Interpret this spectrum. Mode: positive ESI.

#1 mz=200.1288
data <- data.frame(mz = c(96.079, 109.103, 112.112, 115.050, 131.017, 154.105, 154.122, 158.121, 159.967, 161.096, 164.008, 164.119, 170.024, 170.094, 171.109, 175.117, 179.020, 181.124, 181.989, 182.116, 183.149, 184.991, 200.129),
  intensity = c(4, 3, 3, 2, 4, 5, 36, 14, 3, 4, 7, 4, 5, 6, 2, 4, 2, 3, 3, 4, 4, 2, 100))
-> Composition C10H18NO3+; not identified further. Eluted at 4.5 min.

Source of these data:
Sample origin: Mus musculus
MS platform: Bruker impact HD (Q-TOF)
Preparation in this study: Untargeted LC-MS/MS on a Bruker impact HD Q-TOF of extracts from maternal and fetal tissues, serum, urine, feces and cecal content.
Time: embryonic day 17.5
Material: fetal liver
Title: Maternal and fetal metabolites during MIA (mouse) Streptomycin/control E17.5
